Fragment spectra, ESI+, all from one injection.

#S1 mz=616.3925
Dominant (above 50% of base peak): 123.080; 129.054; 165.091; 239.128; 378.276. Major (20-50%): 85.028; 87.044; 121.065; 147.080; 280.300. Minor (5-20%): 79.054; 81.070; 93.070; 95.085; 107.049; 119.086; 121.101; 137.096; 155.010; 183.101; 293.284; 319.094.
By mass alone: 121.101 C9H13+, 119.086 C9H11+, 95.085 C7H11+, 93.070 C7H9+, 87.044 C4H7O2+, 85.028 C4H5O2+, 81.070 C6H9+, 79.054 C6H7+. Retention 376 s.

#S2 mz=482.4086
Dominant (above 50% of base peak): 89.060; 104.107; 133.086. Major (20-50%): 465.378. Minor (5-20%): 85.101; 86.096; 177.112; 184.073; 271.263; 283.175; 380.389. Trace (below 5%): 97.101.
By mass alone: 104.107 C5H14NO+, 89.060 C4H9O2+, 86.096 C5H12N+, 85.101 C6H13+. Retention 380 s.

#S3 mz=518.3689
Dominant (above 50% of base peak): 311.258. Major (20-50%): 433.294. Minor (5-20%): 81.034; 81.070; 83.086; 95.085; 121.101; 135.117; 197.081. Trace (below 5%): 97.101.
By mass alone: 135.117 C10H15+, 121.101 C9H13+, 95.085 C7H11+, 83.086 C6H11+, 81.070 C6H9+. Candidate ion formulas, none certain: C27H52NO8+ (100% of fragment height). Retention 381 s.

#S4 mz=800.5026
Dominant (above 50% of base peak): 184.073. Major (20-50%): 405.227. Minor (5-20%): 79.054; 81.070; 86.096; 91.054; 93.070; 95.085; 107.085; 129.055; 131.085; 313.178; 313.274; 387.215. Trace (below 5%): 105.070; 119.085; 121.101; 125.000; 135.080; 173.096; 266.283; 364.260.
By mass alone: 131.085 C10H11+, 107.085 C8H11+, 95.085 C7H11+, 93.070 C7H9+, 91.054 C7H7+, 86.096 C5H12N+, 81.070 C6H9+, 79.054 C6H7+. Retention 393 s.

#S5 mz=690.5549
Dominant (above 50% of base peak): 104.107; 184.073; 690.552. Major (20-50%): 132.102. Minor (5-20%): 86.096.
By mass alone: 104.107 C5H14NO+, 86.096 C5H12N+. Retention 394 s.

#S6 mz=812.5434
Dominant (above 50% of base peak): 184.073. Minor (5-20%): 86.096 [C5H12N+]; 125.000 [C2H6O4P+]; 629.494; 812.551 [C44H79NO10P+ (precursor)]. Trace (below 5%): 753.486.
Tentative composition C44H79NO10P+. A better scan would help confirm this. Retention 397 s.

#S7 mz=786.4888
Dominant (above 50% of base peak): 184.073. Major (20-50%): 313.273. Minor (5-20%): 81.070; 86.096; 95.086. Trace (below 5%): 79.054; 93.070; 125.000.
By mass alone: 95.086 C7H11+, 86.096 C5H12N+, 81.070 C6H9+. Retention 399 s.

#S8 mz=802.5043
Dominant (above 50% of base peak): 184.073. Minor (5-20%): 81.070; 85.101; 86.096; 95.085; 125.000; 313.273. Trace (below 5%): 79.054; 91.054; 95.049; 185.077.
By mass alone: 95.085 C7H11+, 86.096 C5H12N+, 85.101 C6H13+, 81.070 C6H9+. Retention 411 s.

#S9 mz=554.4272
Dominant (above 50% of base peak): 89.060 [C4H9O2+]; 133.086 [C6H13O3+]; 327.201 [C14H31O8+]. Major (20-50%): 177.112 [C8H17O4+]. Minor (5-20%): 184.073; 205.107 [C9H17O5+]; 239.148 [C10H23O6+]; 279.279; 355.196 [C15H31O9+]; 554.430 [C28H60NO9+ (precursor)]. Trace (below 5%): 81.070 [C6H9+]; 221.138 [C10H21O5+]; 283.174 [C12H27O7+].
Likely formula C28H56O9 ([M+NH4]+, ion C28H60NO9+). Retention 417 s.

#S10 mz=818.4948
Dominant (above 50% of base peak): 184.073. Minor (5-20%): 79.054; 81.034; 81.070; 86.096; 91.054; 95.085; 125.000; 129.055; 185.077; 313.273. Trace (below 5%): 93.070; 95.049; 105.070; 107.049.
By mass alone: 95.085 C7H11+, 91.054 C7H7+, 86.096 C5H12N+, 81.070 C6H9+, 79.054 C6H7+. Retention 418 s.

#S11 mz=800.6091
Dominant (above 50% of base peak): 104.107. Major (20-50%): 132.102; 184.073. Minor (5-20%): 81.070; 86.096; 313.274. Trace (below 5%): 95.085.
By mass alone: 104.107 C5H14NO+, 86.096 C5H12N+, 81.070 C6H9+. Retention 419 s.

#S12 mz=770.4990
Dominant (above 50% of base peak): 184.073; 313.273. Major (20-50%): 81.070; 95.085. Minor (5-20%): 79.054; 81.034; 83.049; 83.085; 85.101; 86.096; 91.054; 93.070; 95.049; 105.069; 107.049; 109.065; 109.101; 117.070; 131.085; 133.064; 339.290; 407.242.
By mass alone: 131.085 C10H11+, 117.070 C9H9+, 109.101 C8H13+, 105.069 C8H9+, 95.085 C7H11+, 93.070 C7H9+, 91.054 C7H7+, 86.096 C5H12N+, 85.101 C6H13+, 83.085 C6H11+, 81.070 C6H9+, 79.054 C6H7+. Retention 426 s.

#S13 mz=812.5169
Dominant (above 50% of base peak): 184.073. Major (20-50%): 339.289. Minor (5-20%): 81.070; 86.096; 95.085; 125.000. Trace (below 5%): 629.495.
By mass alone: 95.085 C7H11+, 86.096 C5H12N+, 81.070 C6H9+. Retention 427 s.

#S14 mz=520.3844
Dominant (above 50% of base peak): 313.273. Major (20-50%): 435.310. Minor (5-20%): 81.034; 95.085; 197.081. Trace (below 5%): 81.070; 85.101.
Candidate ion formulas, none certain: C27H54NO8+ (100% of fragment height). Under C27H54NO8+: fragment formulas: 435.310 C26H43O5+, 313.273 C19H37O3+, 197.081 C10H13O4+, 95.085 C7H11+, 85.101 C6H13+, 81.070 C6H9+, 81.034 C5H5O+. Retention 427 s.

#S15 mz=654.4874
Dominant (above 50% of base peak): 126.031 [C2H9NO3P+]; 618.464 [C37H65NO4P+]; 636.475 [C37H67NO5P+]. Minor (5-20%): 109.005 [C2H6O3P+]; 184.073. Trace (below 5%): 95.085 [C7H11+].
Likely formula C37H68NO6P ([M+H]+, ion C37H69NO6P+). Likely class: Prenol lipids. Retention 430 s.
Chance of each structure for C37H68NO6P [M+H]+: CC(CCC(O)C(O)C(O)COP(=O)(O)CCN)C1CCC2(C)C1CCC1(C)C2CCC2C3(C)CCCC(C)(C)C3CCC21C (in silico): 0.14; something else: 0.86

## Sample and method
Organism: Tunicata
Instrument: 6545 Q-TOF LC/MS
Preparation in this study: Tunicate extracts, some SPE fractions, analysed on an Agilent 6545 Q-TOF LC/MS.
Method: Agilent 6545 Q-TOF LC/MS
Material: tunicate
Dataset: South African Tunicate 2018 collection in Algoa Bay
